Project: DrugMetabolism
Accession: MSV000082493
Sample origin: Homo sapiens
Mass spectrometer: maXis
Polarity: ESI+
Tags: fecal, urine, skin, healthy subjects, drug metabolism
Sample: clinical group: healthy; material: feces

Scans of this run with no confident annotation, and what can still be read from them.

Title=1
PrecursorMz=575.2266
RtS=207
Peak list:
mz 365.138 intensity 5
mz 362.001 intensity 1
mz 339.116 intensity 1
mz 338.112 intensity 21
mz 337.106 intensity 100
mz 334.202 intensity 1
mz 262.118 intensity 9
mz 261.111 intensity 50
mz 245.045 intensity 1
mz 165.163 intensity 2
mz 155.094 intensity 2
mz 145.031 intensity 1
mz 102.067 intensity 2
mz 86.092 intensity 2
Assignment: Ion formula probably C31H36NaO9+. (p = 0.60)

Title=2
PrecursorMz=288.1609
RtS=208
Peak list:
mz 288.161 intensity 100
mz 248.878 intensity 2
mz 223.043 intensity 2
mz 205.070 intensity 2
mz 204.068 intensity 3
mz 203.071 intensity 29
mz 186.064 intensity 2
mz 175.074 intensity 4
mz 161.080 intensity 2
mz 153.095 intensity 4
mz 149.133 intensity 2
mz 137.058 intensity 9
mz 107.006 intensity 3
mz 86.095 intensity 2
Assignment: Ion formula C17H22NO3+; adduct and structure open. Class: Phenols. This scan alone may not settle the call. (p = 0.96).
Assigned peaks: 86.095 C5H12N+; 137.058 C8H9O2+; 149.133 C11H17+; 175.074 C11H11O2+; 203.071 C12H11O3+ loss of C5H11N; 288.161 C17H22NO3+ precursor

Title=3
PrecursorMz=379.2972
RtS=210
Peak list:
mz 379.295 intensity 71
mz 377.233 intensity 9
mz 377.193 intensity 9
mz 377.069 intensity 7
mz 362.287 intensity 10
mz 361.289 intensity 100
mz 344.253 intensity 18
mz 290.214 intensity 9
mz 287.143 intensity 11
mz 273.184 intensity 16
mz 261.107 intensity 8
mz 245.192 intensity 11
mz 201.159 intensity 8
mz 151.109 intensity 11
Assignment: Ion formula probably C22H39N2O3+. This scan alone may not settle the call.

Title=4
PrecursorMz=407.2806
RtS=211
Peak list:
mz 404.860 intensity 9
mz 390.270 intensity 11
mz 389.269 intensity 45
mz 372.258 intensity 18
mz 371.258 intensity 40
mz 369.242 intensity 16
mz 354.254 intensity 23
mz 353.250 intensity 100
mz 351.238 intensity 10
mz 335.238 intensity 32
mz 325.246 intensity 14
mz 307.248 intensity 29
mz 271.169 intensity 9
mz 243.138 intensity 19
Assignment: Ion formula C24H39O5+; adduct and structure open. This scan alone may not settle the call.

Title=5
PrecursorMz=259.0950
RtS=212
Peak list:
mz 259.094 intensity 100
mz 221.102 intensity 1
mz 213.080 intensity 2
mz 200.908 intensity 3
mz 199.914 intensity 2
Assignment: Ion formula probably C13H16NaO4+. This scan alone may not settle the call.

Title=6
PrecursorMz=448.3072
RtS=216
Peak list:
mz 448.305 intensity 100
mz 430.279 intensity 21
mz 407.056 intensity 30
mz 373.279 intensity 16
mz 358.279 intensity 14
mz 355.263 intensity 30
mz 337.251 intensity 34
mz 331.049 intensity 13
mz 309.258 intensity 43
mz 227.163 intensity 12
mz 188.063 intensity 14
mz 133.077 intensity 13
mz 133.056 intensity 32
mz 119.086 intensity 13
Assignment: Ion formula C26H42NO5+; adduct and structure open. This scan alone may not settle the call.

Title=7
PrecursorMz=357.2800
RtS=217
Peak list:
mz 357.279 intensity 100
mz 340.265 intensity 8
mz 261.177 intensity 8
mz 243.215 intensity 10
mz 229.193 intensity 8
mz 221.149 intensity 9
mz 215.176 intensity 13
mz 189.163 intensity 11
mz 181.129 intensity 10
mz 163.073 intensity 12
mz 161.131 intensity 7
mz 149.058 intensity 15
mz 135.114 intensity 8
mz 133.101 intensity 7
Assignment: Ion formula C24H37O2+; adduct and structure open. This scan alone may not settle the call.

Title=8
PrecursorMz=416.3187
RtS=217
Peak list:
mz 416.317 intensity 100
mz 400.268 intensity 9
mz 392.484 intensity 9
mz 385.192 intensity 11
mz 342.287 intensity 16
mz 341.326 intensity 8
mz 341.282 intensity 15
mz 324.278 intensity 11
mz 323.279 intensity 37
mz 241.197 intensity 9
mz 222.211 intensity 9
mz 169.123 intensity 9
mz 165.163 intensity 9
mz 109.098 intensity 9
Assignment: Ion formula C26H42NO3+; adduct and structure open. This scan alone may not settle the call.

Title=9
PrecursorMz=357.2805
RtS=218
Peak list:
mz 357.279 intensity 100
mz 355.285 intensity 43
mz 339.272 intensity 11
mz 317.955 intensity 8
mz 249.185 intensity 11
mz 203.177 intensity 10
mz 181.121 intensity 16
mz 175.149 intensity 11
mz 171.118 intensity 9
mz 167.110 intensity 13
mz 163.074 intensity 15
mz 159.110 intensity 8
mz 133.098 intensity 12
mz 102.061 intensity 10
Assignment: Ion formula C24H37O2+; adduct and structure open. This scan alone may not settle the call.

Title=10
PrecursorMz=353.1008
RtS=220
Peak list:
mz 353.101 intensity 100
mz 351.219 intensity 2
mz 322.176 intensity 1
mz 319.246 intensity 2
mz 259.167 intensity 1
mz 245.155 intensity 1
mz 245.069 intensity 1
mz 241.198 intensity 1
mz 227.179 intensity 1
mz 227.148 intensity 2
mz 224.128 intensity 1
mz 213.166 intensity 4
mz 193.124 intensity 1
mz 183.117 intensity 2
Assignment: Ion formula probably C18H18NaO6+. Another ion of the same compound would help confirm this.

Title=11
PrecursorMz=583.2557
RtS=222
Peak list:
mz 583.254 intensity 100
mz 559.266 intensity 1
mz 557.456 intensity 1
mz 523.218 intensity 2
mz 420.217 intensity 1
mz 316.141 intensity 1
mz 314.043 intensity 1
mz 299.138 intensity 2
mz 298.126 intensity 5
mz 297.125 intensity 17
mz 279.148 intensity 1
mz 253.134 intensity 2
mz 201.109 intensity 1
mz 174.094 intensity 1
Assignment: Ion formula probably C33H35N4O6+. (p = 0.54).
Assigned peaks: 253.134 C16H17N2O+; 279.148 C18H19N2O+; 299.138 C17H19N2O3+; 316.141 C20H18N3O+; 420.217 C26H30NO4+; 523.218 C32H31N2O5+ loss of CH4N2O; 583.254 C33H35N4O6+ precursor

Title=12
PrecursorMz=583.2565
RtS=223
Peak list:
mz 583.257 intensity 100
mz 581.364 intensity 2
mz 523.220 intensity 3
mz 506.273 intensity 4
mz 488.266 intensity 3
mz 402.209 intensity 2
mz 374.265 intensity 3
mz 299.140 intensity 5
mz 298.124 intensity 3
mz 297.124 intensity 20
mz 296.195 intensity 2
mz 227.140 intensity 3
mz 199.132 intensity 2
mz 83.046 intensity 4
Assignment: Ion formula probably C33H35N4O6+. (p = 0.52).
Assigned peaks: 199.132 C11H19O3+; 296.195 C15H26N3O3+; 523.220 C32H31N2O5+ loss of CH4N2O; 583.257 C33H35N4O6+ precursor

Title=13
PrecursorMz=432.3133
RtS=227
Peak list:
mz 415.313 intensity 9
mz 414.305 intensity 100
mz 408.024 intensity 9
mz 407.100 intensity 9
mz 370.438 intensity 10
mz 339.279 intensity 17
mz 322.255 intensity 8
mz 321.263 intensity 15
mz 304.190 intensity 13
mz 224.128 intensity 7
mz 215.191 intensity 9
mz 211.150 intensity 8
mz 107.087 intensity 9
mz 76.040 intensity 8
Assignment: Ion formula C26H42NO4+; adduct and structure open. This scan alone may not settle the call.

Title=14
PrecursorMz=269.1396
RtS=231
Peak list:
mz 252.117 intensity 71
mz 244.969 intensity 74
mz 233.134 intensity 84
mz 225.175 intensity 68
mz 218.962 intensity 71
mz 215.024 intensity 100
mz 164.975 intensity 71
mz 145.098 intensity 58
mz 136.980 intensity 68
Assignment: Ion formula C14H21O5+; adduct and structure open. This scan alone may not settle the call.

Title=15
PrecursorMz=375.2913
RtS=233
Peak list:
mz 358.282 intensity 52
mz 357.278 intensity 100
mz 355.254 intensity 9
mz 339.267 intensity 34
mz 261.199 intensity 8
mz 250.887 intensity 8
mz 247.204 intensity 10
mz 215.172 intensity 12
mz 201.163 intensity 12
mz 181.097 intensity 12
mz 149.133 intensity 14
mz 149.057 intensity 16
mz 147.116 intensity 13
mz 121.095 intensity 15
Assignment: Ion formula probably C24H39O3+. (p = 0.89).
Assigned peaks: 147.116 C11H15+; 149.133 C11H17+; 201.163 C15H21+; 247.204 C17H27O+; 339.267 C24H35O+ loss of 2 H2O; 357.278 C24H37O2+ loss of H2O

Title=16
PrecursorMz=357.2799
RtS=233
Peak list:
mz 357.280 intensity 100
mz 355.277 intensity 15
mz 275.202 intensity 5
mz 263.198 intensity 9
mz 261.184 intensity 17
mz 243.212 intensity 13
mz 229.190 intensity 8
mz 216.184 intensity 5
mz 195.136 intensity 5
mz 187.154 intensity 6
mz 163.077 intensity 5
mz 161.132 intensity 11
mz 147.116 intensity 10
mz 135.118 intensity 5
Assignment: Ion formula probably C24H37O2+.

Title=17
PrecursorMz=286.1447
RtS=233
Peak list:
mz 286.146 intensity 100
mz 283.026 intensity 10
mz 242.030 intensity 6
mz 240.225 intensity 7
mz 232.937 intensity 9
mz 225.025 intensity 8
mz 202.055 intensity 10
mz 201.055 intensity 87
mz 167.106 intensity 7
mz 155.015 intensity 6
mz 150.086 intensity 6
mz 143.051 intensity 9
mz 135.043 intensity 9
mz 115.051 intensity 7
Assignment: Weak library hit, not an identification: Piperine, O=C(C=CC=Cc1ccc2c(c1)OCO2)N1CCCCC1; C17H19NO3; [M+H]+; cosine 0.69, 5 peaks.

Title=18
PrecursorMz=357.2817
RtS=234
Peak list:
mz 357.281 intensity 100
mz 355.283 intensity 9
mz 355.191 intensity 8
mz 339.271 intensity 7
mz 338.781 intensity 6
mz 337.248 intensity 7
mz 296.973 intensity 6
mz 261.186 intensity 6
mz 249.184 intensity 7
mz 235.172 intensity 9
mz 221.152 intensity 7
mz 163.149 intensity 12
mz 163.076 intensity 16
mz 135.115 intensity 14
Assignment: Ion formula C24H37O2+; adduct and structure open. This scan alone may not settle the call.

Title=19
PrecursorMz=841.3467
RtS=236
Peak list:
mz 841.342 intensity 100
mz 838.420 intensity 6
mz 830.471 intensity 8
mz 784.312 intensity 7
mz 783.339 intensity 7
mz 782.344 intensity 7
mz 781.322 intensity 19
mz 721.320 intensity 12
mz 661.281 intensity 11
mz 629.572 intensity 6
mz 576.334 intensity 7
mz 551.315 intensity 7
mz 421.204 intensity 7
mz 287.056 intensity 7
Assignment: Neutral losses: C2H4O2 to 781.322, C6H12O6 to 661.281.

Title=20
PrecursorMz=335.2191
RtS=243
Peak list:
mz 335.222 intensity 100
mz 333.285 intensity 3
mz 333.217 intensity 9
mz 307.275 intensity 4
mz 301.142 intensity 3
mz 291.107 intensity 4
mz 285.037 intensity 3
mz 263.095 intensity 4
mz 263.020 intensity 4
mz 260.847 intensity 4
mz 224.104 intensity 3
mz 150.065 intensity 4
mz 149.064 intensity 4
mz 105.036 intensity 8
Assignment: Ion formula probably C18H32NaO4+. This scan alone may not settle the call.

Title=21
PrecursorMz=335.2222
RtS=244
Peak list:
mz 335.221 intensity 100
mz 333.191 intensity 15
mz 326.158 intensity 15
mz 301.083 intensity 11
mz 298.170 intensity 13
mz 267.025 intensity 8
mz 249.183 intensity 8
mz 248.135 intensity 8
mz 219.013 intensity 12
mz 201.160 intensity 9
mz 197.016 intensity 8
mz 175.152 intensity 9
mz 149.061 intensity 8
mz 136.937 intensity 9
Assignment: Ion formula probably C18H32NaO4+. This scan alone may not settle the call.

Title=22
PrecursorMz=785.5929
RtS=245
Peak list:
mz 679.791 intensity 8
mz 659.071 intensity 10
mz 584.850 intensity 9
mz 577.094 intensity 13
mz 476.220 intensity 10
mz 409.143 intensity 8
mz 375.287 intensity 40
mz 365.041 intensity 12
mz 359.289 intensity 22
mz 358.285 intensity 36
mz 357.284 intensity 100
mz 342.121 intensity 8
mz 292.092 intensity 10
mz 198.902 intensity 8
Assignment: Ion formula C48H81O8+; adduct and structure open.

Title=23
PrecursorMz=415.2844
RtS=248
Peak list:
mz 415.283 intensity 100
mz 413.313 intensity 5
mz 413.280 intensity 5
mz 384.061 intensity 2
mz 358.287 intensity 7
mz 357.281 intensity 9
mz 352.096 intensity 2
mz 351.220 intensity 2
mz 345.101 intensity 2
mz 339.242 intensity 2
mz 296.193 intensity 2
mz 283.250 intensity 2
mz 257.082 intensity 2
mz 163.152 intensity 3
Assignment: Ion formula probably C24H40NaO4+. This scan alone may not settle the call.

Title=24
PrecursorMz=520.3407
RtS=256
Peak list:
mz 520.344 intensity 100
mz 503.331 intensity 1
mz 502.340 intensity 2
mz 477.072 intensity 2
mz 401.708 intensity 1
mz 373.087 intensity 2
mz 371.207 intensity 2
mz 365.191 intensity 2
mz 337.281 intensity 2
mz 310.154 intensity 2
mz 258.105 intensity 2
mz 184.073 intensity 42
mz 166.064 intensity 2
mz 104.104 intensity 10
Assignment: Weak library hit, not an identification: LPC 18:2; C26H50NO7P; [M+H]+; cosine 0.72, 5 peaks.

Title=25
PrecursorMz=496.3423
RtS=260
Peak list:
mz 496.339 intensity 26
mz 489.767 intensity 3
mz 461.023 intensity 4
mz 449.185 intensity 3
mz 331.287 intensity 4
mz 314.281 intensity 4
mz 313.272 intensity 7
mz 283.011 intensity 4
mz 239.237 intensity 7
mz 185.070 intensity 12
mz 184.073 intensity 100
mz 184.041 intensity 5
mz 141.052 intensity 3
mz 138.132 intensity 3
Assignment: Ion formula probably C24H51NO7P+. Class: Glycerophospholipids. (p = 0.80).
Assigned peaks: 184.073 C5H15NO4P+; 239.237 C16H31O+; 313.272 C19H37O3+; 314.281 C22H36N+; 496.339 C24H51NO7P+ precursor

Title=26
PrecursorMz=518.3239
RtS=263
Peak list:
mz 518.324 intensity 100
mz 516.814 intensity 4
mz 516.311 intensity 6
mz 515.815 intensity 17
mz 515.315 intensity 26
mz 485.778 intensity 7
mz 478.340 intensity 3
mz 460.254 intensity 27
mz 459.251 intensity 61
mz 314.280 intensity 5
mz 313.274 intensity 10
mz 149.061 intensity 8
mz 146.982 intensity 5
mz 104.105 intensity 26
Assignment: Tentatively the lipid LPC 16:0 (C24H50NO7P, [M+Na]+). (p = 0.65).
Assigned peaks: 104.105 C5H14NO+; 149.061 C9H9O2+; 313.274 C19H37O3+; 459.251 C21H41NaO7P+ loss of C3H9N; 518.324 C24H50NNaO7P+ precursor

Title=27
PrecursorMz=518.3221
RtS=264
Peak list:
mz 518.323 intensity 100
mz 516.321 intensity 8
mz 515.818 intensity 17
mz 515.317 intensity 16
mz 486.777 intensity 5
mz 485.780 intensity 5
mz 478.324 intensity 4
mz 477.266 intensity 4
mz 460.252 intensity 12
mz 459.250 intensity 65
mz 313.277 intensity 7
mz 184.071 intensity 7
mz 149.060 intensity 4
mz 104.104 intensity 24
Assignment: Probably LPC 16:0, C24H50NO7P, as [M+Na]+. This scan alone may not settle the call. (p = 0.71).
Assigned peaks: 149.060 C9H9O2+; 459.250 C21H41NaO7P+ loss of C3H9N; 518.323 C24H50NNaO7P+ precursor

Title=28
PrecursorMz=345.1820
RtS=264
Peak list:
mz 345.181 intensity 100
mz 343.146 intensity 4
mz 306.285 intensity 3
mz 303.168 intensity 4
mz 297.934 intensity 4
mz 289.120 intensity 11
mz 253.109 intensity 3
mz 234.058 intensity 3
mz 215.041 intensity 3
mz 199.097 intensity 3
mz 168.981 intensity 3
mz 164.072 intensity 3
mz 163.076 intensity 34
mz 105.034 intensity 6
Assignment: Ion C19H25N2O4+, likely [M+H]+ of C19H24N2O4; structure open. This scan alone may not settle the call. (p = 0.73).
Assigned peaks: 105.034 C7H5O+; 163.076 C10H11O2+; 199.097 C10H15O4+; 303.168 C17H23N2O3+ loss of C2H2O; 345.181 C19H25N2O4+ precursor

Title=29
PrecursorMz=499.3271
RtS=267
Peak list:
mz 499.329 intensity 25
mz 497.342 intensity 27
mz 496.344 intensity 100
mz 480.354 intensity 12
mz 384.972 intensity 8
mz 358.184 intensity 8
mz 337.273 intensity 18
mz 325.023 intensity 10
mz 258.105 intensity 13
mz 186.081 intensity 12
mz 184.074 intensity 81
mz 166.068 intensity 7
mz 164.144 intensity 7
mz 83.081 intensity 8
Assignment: Neutral losses: C6H10O5 to 337.273. Small ions: 164.144 C11H18N+.
